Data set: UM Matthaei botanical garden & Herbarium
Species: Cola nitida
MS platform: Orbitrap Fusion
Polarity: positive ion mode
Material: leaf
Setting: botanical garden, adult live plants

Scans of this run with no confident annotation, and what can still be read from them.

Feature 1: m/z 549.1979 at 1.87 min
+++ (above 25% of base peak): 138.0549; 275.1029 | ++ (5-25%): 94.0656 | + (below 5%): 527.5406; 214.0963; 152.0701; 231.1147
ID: By mass alone: 138.0549 C7H8NO2+, 94.0656 C6H8N+.

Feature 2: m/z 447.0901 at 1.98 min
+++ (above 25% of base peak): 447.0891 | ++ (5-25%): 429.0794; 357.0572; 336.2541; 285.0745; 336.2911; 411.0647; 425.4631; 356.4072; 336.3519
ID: Tentative composition C19H20NaO11+.

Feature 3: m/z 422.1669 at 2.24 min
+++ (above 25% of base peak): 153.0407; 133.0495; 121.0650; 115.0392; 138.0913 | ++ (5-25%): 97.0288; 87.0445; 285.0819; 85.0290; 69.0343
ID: The ion is C17H28NO11+. Class: Organooxygen compounds. This scan alone may not settle the call. Confidence 0.94.
Peaks: 285.0819 = C9H17O10+; 133.0495 = C5H9O4+; 121.0650 = C8H9O+; 115.0392 = C5H7O3+; 97.0288 = C5H5O2+; 87.0445 = C4H7O2+; 85.0290 = C4H5O2+; 69.0343 = C4H5O+

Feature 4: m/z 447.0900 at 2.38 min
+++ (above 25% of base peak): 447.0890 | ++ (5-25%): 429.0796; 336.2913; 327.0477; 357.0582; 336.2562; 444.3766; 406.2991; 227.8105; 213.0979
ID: Tentative composition C19H20NaO11+.

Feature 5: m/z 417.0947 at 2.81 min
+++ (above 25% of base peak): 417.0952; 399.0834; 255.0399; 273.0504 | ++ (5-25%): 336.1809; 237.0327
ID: Losses from the precursor: C6H12O6 to 237.0327.

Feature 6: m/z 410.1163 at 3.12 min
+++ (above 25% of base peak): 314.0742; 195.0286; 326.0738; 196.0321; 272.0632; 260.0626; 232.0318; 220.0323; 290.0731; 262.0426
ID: The ion is C19H21O10+. What was isolated is the M+1 isotope of that ion.

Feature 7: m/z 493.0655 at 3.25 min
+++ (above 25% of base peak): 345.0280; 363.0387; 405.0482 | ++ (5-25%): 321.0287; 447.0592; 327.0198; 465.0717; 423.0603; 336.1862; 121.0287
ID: Candidate ion formulas, none certain: C22H22ClN2O5S2+ (83% of fragment height). Losses from the precursor: CO to 465.0717.

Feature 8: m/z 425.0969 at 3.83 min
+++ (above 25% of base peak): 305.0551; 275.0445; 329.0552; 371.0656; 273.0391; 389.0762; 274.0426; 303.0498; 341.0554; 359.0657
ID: Candidate ion formulas, none certain: C16H26ClN2O5S2+ (100% of fragment height). Losses from the precursor: 2 H2O to 389.0762, 3 H2O to 371.0656.

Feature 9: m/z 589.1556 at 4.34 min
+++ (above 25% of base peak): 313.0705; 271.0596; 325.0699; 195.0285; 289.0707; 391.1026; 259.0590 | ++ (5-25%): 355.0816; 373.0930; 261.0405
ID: Tentative composition C28H29O14+. Confidence 0.68.
Peaks: 391.1026 = C19H19O9+; 373.0930 = C19H17O8+; 355.0816 = C19H15O7+; 313.0705 = C17H13O6+; 289.0707 = C15H13O6+; 271.0596 = C15H11O5+; 261.0405 = C13H9O6+; 195.0285 = C9H7O5+

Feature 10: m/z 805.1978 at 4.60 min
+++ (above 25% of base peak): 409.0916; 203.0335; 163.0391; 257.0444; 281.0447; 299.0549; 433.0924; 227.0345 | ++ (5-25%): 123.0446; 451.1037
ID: Tentative composition C40H37O18+. Confidence 0.64.
Peaks: 451.1037 = C24H19O9+; 433.0924 = C24H17O8+; 409.0916 = C22H17O8+; 299.0549 = C16H11O6+; 281.0447 = C16H9O5+; 257.0444 = C14H9O5+; 227.0345 = C13H7O4+; 203.0335 = C11H7O4+; 163.0391 = C9H7O3+; 123.0446 = C7H7O2+

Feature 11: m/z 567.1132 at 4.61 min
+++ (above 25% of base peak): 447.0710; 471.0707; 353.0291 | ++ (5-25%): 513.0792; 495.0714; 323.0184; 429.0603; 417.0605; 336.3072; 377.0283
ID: Tentative composition C23H28NaO13S+. Another ion of the same compound would help confirm this.

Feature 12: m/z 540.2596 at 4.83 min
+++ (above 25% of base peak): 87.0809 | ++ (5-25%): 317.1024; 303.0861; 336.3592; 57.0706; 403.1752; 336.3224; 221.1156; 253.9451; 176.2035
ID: Candidate ion formulas, none certain: C30H38NO8+ (44% of fragment height). Assuming C30H38NO8+: fragments: 403.1752 C22H27O7+, 317.1024 C17H17O6+, 303.0861 C16H15O6+, 87.0809 C5H11O+, 57.0706 C4H9+.

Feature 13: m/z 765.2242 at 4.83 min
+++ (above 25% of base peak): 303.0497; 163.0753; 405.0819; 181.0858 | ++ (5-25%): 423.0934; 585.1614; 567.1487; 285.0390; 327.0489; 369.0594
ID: Losses from the precursor: C6H12O6 to 585.1614.

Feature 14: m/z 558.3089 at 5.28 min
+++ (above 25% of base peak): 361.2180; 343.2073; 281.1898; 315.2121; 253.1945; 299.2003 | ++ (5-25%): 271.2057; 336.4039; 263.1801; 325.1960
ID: Ion C32H40N5O4+, likely [M+H]+ of C32H39N5O4; structure open. Class: Carboxylic acids and derivatives. This scan alone may not settle the call. Confidence 0.85.
Peaks: 325.1960 = C25H25+; 315.2121 = C24H27+; 299.2003 = C20H27O2+; 281.1898 = C20H25O+; 271.2057 = C19H27O+; 263.1801 = C20H23+; 253.1945 = C19H25+

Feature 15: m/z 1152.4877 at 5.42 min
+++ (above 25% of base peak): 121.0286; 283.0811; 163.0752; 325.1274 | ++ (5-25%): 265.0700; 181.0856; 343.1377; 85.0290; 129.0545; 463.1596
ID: By mass alone: 129.0545 C6H9O3+, 85.0290 C4H5O2+.

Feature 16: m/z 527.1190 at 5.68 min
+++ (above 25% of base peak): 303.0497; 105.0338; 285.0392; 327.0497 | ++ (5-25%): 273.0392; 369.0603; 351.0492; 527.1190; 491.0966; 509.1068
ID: Tentatively O=C(OCC1OC(c2c(O)cc3oc4cc(O)c(O)cc4c(=O)c3c2O)C(O)C(O)C1O)c1ccccc1 (C26H22O12, [M+H]+). Class: Benzopyrans. Confidence 0.54.
Structure candidates for C26H22O12 [M+H]+, most likely first: O=C(OCC1OC(c2c(O)cc3oc4cc(O)c(O)cc4c(=O)c3c2O)C(O)C(O)C1O)c1ccccc1 54%; not listed 46%
Peaks: 527.1190 = C26H23O12+ precursor; 491.0966 = C26H19O10+ (loss of 2 H2O); 369.0603 = C19H13O8+; 327.0497 = C17H11O7+; 303.0497 = C15H11O7+; 285.0392 = C15H9O6+; 273.0392 = C14H9O6+; 105.0338 = C7H5O+

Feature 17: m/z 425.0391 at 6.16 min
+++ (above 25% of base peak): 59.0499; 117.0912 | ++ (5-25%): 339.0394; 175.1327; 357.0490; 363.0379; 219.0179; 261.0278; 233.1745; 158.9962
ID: Losses from the precursor: C3H2O3 to 339.0394. By mass alone: 117.0912 C6H13O2+.

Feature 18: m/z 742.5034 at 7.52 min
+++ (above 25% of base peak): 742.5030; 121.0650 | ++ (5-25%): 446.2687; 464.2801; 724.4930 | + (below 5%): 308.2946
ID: Losses from the precursor: H2O to 724.4930. By mass alone: 121.0650 C8H9O+.

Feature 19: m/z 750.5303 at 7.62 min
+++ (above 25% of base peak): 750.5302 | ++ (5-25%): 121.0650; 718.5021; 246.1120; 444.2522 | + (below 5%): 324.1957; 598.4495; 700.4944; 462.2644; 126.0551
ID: By mass alone: 126.0551 C6H8NO2+, 121.0650 C8H9O+.

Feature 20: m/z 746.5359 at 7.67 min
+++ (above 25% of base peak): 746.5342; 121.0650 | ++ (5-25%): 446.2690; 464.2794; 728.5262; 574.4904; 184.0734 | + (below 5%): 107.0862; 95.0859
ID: Tentative composition C47H72NO6+. Confidence 0.55.
Peaks: 746.5342 = C47H72NO6+ precursor; 728.5262 = C47H70NO5+ (loss of H2O); 464.2794 = C29H38NO4+; 446.2690 = C29H36NO3+; 184.0734 = C9H12O4+•; 121.0650 = C8H9O+; 107.0862 = C8H11+; 95.0859 = C7H11+

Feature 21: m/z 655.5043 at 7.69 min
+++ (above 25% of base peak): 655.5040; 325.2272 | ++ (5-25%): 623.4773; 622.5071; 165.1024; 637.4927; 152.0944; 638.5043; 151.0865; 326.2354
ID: By mass alone: 165.1024 C9H13N2O+, 151.0865 C8H11N2O+.

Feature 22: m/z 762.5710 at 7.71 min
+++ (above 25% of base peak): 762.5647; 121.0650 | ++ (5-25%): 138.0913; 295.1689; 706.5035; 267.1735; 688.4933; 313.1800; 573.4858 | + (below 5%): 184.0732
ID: By mass alone: 138.0913 C8H12NO+, 121.0650 C8H9O+.

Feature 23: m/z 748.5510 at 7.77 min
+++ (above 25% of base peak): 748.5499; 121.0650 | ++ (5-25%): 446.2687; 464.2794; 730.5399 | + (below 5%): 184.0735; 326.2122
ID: Losses from the precursor: H2O to 730.5399. By mass alone: 121.0650 C8H9O+.

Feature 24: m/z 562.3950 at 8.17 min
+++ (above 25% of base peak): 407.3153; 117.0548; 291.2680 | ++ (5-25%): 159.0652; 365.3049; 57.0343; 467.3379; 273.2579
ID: The ion is C29H56NO9+. Class: Carboxylic acids and derivatives. Confidence 1.00.
Peaks: 467.3379 = C27H47O6+ (loss of C2H9NO3); 365.3049 = C23H41O3+; 291.2680 = C20H35O+; 273.2579 = C20H33+; 159.0652 = C7H11O4+; 117.0548 = C5H9O3+; 57.0343 = C3H5O+
